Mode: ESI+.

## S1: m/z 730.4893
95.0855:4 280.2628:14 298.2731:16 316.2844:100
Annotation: Candidate ion formulas, none certain: C42H68NO9+ (score 0.77, explains 95%). The first would be C42H67NO9 as [M+H]+. Under C42H68NO9+: fragments: 316.2844 C18H38NO3+, 298.2731 C18H36NO2+, 280.2628 C18H34NO+, 95.0855 C7H11+. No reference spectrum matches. Retention 4.8 min.

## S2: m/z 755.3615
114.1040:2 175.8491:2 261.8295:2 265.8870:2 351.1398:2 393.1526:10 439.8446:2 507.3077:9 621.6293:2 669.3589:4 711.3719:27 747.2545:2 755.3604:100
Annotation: C39H56NaO13+; most likely C39H56O13 as [M+Na]+. No structure assigned. Retention 4.3 min.
Peak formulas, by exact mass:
m/z 393.1526 C18H26NaO8+
m/z 507.3077 C30H44NaO5+
m/z 669.3589 C36H54NaO10+ (C3H2O3 lost)
m/z 711.3719 C38H56NaO11+ (CO2 lost)
m/z 755.3604 C39H56NaO13+ precursor
Candidates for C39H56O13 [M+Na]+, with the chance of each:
CC(C)=CC1CC(C)(O)C2C(CC3(C)C4CC=C5C(CC(OC6OC(COC(=O)CC(=O)O)C(O)C(O)C6O)C(=O)C5(C)C)C4(C)C(=O)CC23C)O1 (in silico) 12%
not listed 88%

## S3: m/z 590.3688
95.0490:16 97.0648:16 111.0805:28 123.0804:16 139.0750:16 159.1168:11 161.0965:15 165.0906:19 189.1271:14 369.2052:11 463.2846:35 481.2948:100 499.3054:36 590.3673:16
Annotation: Tentatively CCC(=O)OC(C)(C)C=CC(=O)C(C)(O)C1C(O)CC2(C)C3CC=C4C(CC(O)C(=O)C4(C)C)C3(C)C(=O)CC12C (C33H48O8, [M+NH4]+). Class: Steroids and steroid derivatives. Retention 4.4 min.
Peak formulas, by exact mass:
m/z 95.0490 C6H7O+
m/z 97.0648 C6H9O+
m/z 111.0805 C7H11O+
m/z 123.0804 C8H11O+
m/z 139.0750 C8H11O2+
m/z 159.1168 C12H15+
m/z 161.0965 C11H13O+
m/z 165.0906 C10H13O2+
m/z 189.1271 C13H17O+
m/z 369.2052 C23H29O4+
m/z 463.2846 C30H39O4+
m/z 481.2948 C30H41O5+
m/z 499.3054 C30H43O6+ (C3H9NO2 lost)
m/z 590.3673 C33H52NO8+ precursor
Candidates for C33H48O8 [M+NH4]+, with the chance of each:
CCC(=O)OC(C)(C)C=CC(=O)C(C)(O)C1C(O)CC2(C)C3CC=C4C(CC(O)C(=O)C4(C)C)C3(C)C(=O)CC12C 62%
not listed 38%

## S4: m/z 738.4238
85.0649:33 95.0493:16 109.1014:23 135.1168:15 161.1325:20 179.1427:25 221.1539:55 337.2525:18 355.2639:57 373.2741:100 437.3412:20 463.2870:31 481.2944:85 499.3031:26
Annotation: Low-mass fragments fit 161.1325 C12H17+, 135.1168 C10H15+, 109.1014 C8H13+, 95.0493 C6H7O+, 85.0649 C5H9O+. No confident formula. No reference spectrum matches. Retention 3.9 min.

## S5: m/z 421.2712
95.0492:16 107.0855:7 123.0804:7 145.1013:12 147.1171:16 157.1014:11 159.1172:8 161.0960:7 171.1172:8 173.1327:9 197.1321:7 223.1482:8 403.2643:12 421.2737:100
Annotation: Low-mass fragments fit 173.1327 C13H17+, 171.1172 C13H15+, 159.1172 C12H15+, 157.1014 C12H13+, 147.1171 C11H15+, 145.1013 C11H13+, 123.0804 C8H11O+, 107.0855 C8H11+, 95.0492 C6H7O+. No confident formula. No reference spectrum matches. Retention 4.4 min.

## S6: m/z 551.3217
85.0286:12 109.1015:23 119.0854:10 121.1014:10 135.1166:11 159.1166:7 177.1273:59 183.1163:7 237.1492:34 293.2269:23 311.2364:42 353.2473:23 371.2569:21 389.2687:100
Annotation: Neutral losses: C6H10O5 to 389.2687, C6H12O6 to 371.2569. Low-mass fragments fit 159.1166 C12H15+, 135.1166 C10H15+, 121.1014 C9H13+, 119.0854 C9H11+, 109.1015 C8H13+, 85.0286 C4H5O2+. No confident formula. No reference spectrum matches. Retention 4.3 min.

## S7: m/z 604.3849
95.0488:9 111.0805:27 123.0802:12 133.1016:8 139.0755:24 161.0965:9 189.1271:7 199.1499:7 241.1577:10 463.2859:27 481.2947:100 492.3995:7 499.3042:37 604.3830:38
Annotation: Composition C34H54NO8+; not identified further. Retention 4.4 min.

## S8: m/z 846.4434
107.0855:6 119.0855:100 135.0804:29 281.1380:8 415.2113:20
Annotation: Low-mass fragments fit 135.0804 C9H11O+, 119.0855 C9H11+, 107.0855 C8H11+. No confident formula. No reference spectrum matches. Retention 4.8 min.

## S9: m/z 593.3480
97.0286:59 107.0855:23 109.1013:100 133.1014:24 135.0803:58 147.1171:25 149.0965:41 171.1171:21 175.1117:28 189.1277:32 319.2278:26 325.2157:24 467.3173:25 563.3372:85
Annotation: Ion formula probably C36H49O7+. Another ion of the same compound would help confirm this. Retention 3.9 min.
Peak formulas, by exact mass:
m/z 97.0286 C5H5O2+
m/z 107.0855 C8H11+
m/z 109.1013 C8H13+
m/z 133.1014 C10H13+
m/z 135.0803 C9H11O+
m/z 147.1171 C11H15+
m/z 149.0965 C10H13O+
m/z 171.1171 C13H15+
m/z 175.1117 C12H15O+
m/z 189.1277 C13H17O+
m/z 319.2278 C20H31O3+
m/z 325.2157 C22H29O2+
m/z 467.3173 C30H43O4+
m/z 563.3372 C35H47O6+ (CH2O lost)

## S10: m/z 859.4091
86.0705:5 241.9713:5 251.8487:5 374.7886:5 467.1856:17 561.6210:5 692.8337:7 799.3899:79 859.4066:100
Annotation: Ion formula probably C43H64NaO16+. Retention 3.8 min.
Peak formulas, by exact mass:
m/z 467.1856 C30H27O5+
m/z 859.4066 C43H64NaO16+ precursor

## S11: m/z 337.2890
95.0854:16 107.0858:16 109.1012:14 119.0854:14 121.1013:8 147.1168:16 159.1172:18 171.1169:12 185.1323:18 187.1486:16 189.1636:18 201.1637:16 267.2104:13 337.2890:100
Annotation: Ion formula probably C25H37+. Retention 4.2 min.
Peak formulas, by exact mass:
m/z 95.0854 C7H11+
m/z 107.0858 C8H11+
m/z 109.1012 C8H13+
m/z 119.0854 C9H11+
m/z 121.1013 C9H13+
m/z 147.1168 C11H15+
m/z 159.1172 C12H15+
m/z 171.1169 C13H15+
m/z 185.1323 C14H17+
m/z 187.1486 C14H19+
m/z 189.1636 C14H21+
m/z 201.1637 C15H21+
m/z 267.2104 C20H27+ (C5H10 lost)
m/z 337.2890 C25H37+ precursor

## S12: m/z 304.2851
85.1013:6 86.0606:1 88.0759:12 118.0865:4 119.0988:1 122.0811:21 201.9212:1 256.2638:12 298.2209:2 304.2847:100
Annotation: [M+H]+ of C17H37NO3; a weak lead is N,N-bis(2-hydroxyethyl)tridecan-1-amine oxide, CCCCCCCCCCCCC[N+]([O-])(CCO)CCO or something close to it. Class: Organonitrogen compounds. Retention 4.6 min.
Peak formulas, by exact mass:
m/z 85.1013 C6H13+
m/z 86.0606 C4H8NO+
m/z 88.0759 C4H10NO+
m/z 118.0865 C5H12NO2+
m/z 122.0811 C4H12NO3+
m/z 256.2638 C16H34NO+ (CH4O2 lost)
m/z 304.2847 C17H38NO3+ precursor
Candidates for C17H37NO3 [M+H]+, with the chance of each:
N,N-bis(2-hydroxyethyl)tridecan-1-amine oxide, CCCCCCCCCCCCC[N+]([O-])(CCO)CCO 65%
not listed 35%

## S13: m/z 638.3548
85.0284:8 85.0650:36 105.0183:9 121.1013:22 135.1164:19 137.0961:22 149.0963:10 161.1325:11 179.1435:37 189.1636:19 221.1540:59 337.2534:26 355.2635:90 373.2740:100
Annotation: Ion formula probably C33H52NO11+. Retention 3.9 min.
Peak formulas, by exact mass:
m/z 85.0284 C4H5O2+
m/z 85.0650 C5H9O+
m/z 105.0183 C3H5O4+
m/z 121.1013 C9H13+
m/z 135.1164 C10H15+
m/z 137.0961 C9H13O+
m/z 149.0963 C10H13O+
m/z 161.1325 C12H17+
m/z 179.1435 C12H19O+
m/z 189.1636 C14H21+
m/z 221.1540 C14H21O2+
m/z 337.2534 C24H33O+
m/z 355.2635 C24H35O2+
m/z 373.2740 C24H37O3+

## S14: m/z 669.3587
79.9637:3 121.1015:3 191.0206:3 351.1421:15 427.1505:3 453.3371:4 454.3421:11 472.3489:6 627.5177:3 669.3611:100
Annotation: Ion formula probably C36H54NaO10+. Another ion of the same compound would help confirm this. Retention 4.2 min.
Peak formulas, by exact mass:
m/z 121.1015 C9H13+
m/z 351.1421 C16H24NaO7+
m/z 453.3371 C30H45O3+
m/z 454.3421 C28H47NaO3+•
m/z 669.3611 C36H54NaO10+ precursor

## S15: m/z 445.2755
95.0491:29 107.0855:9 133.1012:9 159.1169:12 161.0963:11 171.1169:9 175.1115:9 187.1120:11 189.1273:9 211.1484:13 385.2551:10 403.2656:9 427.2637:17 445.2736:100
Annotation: Ion formula probably C30H37O3+. A better scan would help confirm this. Retention 4.4 min.
Peak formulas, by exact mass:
m/z 95.0491 C6H7O+
m/z 107.0855 C8H11+
m/z 133.1012 C10H13+
m/z 159.1169 C12H15+
m/z 161.0963 C11H13O+
m/z 171.1169 C13H15+
m/z 175.1115 C12H15O+
m/z 187.1120 C13H15O+
m/z 189.1273 C13H17O+
m/z 211.1484 C16H19+
m/z 427.2637 C30H35O2+ (H2O lost)
m/z 445.2736 C30H37O3+ precursor

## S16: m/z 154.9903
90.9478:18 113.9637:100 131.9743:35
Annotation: Likely inorganic or metal-containing ion. Retention 4.7 min.

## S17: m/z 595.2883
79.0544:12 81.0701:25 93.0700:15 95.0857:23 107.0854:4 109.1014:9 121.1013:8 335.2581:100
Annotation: Likely the lipid LPI 18:3 (C27H47O12P, [M+H]+). Retention 4.6 min.
Peak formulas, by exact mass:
m/z 79.0544 C6H7+
m/z 81.0701 C6H9+
m/z 93.0700 C7H9+
m/z 95.0857 C7H11+
m/z 107.0854 C8H11+
m/z 109.1014 C8H13+
m/z 121.1013 C9H13+
m/z 335.2581 C21H35O3+

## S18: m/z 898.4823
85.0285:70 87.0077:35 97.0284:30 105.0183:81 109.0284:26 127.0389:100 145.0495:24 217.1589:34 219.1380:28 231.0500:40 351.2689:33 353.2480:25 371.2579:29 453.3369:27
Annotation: C45H72NO17+; most likely C45H68O17 as [M+NH4]+. No structure assigned. Retention 3.8 min.
Peak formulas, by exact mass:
m/z 85.0285 C4H5O2+
m/z 87.0077 C3H3O3+
m/z 97.0284 C5H5O2+
m/z 105.0183 C3H5O4+
m/z 109.0284 C6H5O2+
m/z 127.0389 C6H7O3+
m/z 145.0495 C6H9O4+
m/z 217.1589 C15H21O+
m/z 219.1380 C14H19O2+
m/z 231.0500 C9H11O7+
m/z 351.2689 C25H35O+
m/z 353.2480 C24H33O2+
m/z 371.2579 C24H35O3+
m/z 453.3369 C30H45O3+

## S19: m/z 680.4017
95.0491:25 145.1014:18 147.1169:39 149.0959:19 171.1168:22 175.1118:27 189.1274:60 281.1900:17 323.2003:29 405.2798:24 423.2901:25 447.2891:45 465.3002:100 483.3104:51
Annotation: C36H58NO11+; most likely C36H54O11 as [M+NH4]+. No structure assigned. Retention 4.1 min.
Peak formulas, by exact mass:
m/z 95.0491 C6H7O+
m/z 145.1014 C11H13+
m/z 147.1169 C11H15+
m/z 149.0959 C10H13O+
m/z 171.1168 C13H15+
m/z 175.1118 C12H15O+
m/z 189.1274 C13H17O+
m/z 281.1900 C20H25O+
m/z 323.2003 C22H27O2+
m/z 423.2901 C28H39O3+
m/z 483.3104 C30H43O5+

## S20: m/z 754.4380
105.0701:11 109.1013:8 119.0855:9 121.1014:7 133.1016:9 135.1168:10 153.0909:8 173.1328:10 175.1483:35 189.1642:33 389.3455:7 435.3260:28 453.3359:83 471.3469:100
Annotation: Ion formula probably C39H64NO13+. Retention 4.1 min.
Peak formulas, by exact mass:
m/z 105.0701 C8H9+
m/z 109.1013 C8H13+
m/z 119.0855 C9H11+
m/z 121.1014 C9H13+
m/z 133.1016 C10H13+
m/z 135.1168 C10H15+
m/z 153.0909 C9H13O2+
m/z 173.1328 C13H17+
m/z 175.1483 C13H19+
m/z 189.1642 C14H21+
m/z 435.3260 C30H43O2+
m/z 453.3359 C30H45O3+
m/z 471.3469 C30H47O4+

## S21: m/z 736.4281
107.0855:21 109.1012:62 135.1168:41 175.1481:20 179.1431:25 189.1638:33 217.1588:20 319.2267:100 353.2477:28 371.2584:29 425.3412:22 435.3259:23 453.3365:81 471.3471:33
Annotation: C39H62NO12+; most likely C39H58O12 as [M+NH4]+. No structure assigned. Retention 4.2 min.
Peak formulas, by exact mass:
m/z 107.0855 C8H11+
m/z 109.1012 C8H13+
m/z 135.1168 C10H15+
m/z 175.1481 C13H19+
m/z 179.1431 C12H19O+
m/z 189.1638 C14H21+
m/z 217.1588 C15H21O+
m/z 319.2267 C20H31O3+
m/z 353.2477 C24H33O2+
m/z 371.2584 C24H35O3+
m/z 425.3412 C29H45O2+
m/z 435.3259 C30H43O2+
m/z 453.3365 C30H45O3+
m/z 471.3471 C30H47O4+

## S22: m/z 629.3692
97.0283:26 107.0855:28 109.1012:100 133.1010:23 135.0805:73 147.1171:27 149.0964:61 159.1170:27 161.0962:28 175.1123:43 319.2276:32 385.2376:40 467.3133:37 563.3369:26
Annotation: Ion formula probably C36H53O9+. Retention 3.9 min.
Peak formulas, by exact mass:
m/z 97.0283 C5H5O2+
m/z 107.0855 C8H11+
m/z 109.1012 C8H13+
m/z 133.1010 C10H13+
m/z 135.0805 C9H11O+
m/z 147.1171 C11H15+
m/z 149.0964 C10H13O+
m/z 159.1170 C12H15+
m/z 161.0962 C11H13O+
m/z 175.1123 C12H15O+
m/z 319.2276 C20H31O3+
m/z 385.2376 C24H33O4+
m/z 563.3369 C35H47O6+ (CH6O3 lost)

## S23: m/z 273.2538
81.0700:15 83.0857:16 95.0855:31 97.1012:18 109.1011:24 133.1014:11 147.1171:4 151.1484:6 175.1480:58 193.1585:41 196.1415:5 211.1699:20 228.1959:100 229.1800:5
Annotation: Neutral losses: C2H7N to 228.1959. Low-mass fragments fit 151.1484 C11H19+, 109.1011 C8H13+, 97.1012 C7H13+, 95.0855 C7H11+, 83.0857 C6H11+, 81.0700 C6H9+. Candidate ion formulas, none certain: C15H33N2O2+ (score 0.09, explains 66%). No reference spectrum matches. Retention 4.1 min.

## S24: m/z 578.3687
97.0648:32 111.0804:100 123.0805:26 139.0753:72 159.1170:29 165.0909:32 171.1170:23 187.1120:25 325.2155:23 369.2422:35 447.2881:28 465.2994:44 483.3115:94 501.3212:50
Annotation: [M+NH4]+ of C32H48O8; probably Cucurbitacin q1, CC(=O)OC(C)(C)C=CC(=O)C(C)(O)C1C(O)CC2(C)C3CC=C4C(CC(O)C(O)C4(C)C)C3(C)C(=O)CC12C or a near isomer. Retention 4.2 min.
Peak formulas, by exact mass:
m/z 97.0648 C6H9O+
m/z 111.0804 C7H11O+
m/z 123.0805 C8H11O+
m/z 139.0753 C8H11O2+
m/z 159.1170 C12H15+
m/z 165.0909 C10H13O2+
m/z 171.1170 C13H15+
m/z 187.1120 C13H15O+
m/z 325.2155 C22H29O2+
m/z 369.2422 C24H33O3+
m/z 447.2881 C30H39O3+
m/z 465.2994 C30H41O4+
m/z 483.3115 C30H43O5+ (C2H9NO3 lost)
m/z 501.3212 C30H45O6+ (C2H7NO2 lost)
Candidates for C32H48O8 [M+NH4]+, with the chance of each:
Cucurbitacin c, CC(=O)OC(C)(C)C=CC(=O)C(C)(O)C1C(O)CC2(C)C3CC=C4C(CCC(O)C4(C)C)C3(CO)C(=O)CC12C 27%
Cucurbitacin q1, CC(=O)OC(C)(C)C=CC(=O)C(C)(O)C1C(O)CC2(C)C3CC=C4C(CC(O)C(O)C4(C)C)C3(C)C(=O)CC12C 25%
CC(=O)OC(C)(C)C=CC(=O)C(C)(O)C1C(O)CC2(C)C3CC=C(C(C)C)C(CC(=O)CO)C3(C)C(=O)CC12C 3%
not listed 45%

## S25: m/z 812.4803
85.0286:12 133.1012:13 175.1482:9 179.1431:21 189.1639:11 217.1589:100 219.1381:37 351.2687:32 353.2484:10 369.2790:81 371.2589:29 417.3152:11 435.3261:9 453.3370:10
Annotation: C42H70NO14+; most likely C42H66O14 as [M+NH4]+. No structure assigned. Retention 3.9 min.
Peak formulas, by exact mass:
m/z 85.0286 C4H5O2+
m/z 133.1012 C10H13+
m/z 175.1482 C13H19+
m/z 179.1431 C12H19O+
m/z 189.1639 C14H21+
m/z 217.1589 C15H21O+
m/z 219.1381 C14H19O2+
m/z 351.2687 C25H35O+
m/z 353.2484 C24H33O2+
m/z 369.2790 C25H37O2+
m/z 371.2589 C24H35O3+
m/z 417.3152 C30H41O+
m/z 435.3261 C30H43O2+
m/z 453.3370 C30H45O3+

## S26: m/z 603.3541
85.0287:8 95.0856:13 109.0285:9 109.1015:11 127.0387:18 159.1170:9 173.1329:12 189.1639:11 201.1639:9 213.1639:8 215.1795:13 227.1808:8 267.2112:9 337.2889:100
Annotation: Candidate ion formulas, none certain: C34H51O9+ (score 0.76, explains 96%). The first would be C34H50O9 as [M+H]+. Under C34H51O9+: main product ions: 337.2889 C25H37+, 267.2112 C20H27+, 215.1795 C16H23+, 213.1639 C16H21+, 201.1639 C15H21+, 189.1639 C14H21+, 173.1329 C13H17+, 159.1170 C12H15+, 127.0387 C6H7O3+, 109.1015 C8H13+, 109.0285 C6H5O2+, 95.0856 C7H11+, 85.0287 C4H5O2+. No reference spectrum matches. Retention 4.1 min.

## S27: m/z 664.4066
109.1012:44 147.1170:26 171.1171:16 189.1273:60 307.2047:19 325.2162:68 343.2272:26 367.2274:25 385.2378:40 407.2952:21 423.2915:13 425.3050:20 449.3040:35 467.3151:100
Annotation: C36H58NO10+; most likely C36H54O10 as [M+NH4]+. No structure assigned. Retention 4.1 min.
Peak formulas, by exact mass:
m/z 109.1012 C8H13+
m/z 147.1170 C11H15+
m/z 171.1171 C13H15+
m/z 189.1273 C13H17O+
m/z 307.2047 C22H27O+
m/z 325.2162 C22H29O2+
m/z 343.2272 C22H31O3+
m/z 367.2274 C24H31O3+
m/z 385.2378 C24H33O4+
m/z 407.2952 C28H39O2+
m/z 423.2915 C28H39O3+
m/z 425.3050 C28H41O3+
m/z 467.3151 C30H43O4+
Candidates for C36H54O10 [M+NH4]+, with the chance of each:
CC(C)=CC1CC(C)(O)C2C(CC3(C)C4CC=C5C(CC(OC6OC(CO)C(O)C(O)C6O)C(=O)C5(C)C)C4(C)C(=O)CC23C)O1 (in silico) 12%
not listed 88%

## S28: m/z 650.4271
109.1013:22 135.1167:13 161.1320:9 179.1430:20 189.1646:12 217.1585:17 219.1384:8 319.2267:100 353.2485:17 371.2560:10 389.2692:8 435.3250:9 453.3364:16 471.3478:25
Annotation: C36H60NO9+; most likely C36H56O9 as [M+NH4]+. No structure assigned. Retention 4.1 min.
Peak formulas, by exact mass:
m/z 109.1013 C8H13+
m/z 135.1167 C10H15+
m/z 161.1320 C12H17+
m/z 179.1430 C12H19O+
m/z 189.1646 C14H21+
m/z 217.1585 C15H21O+
m/z 219.1384 C14H19O2+
m/z 319.2267 C20H31O3+
m/z 353.2485 C24H33O2+
m/z 389.2692 C24H37O4+
m/z 453.3364 C30H45O3+
m/z 471.3478 C30H47O4+
Candidates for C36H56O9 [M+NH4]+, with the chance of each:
CC(C)=CC1CC(C)(O)C2C(CC3(C)C4CC=C5C(CCC(OC6OC(CO)C(O)C(O)C6O)C5(C)C)C4(C)C(=O)CC23C)O1 (in silico) 14%
not listed 86%

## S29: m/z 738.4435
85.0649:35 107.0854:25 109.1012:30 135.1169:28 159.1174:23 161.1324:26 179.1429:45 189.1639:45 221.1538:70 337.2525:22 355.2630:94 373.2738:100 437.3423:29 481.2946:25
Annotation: Candidate ion formulas, none certain: C39H64NO12+ (score 0.61, explains 96%). Under C39H64NO12+: fragments: 437.3423 C30H45O2+, 373.2738 C24H37O3+, 355.2630 C24H35O2+, 337.2525 C24H33O+, 221.1538 C14H21O2+, 189.1639 C14H21+, 179.1429 C12H19O+, 161.1324 C12H17+, 159.1174 C12H15+, 135.1169 C10H15+, 109.1012 C8H13+, 107.0854 C8H11+, 85.0649 C5H9O+. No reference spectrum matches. Retention 4.2 min.

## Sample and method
Species: Cucumis melo
Instrument: Q Exactive
Time: 5 days
Material: root, start section
Project: bacterized roots
MassIVE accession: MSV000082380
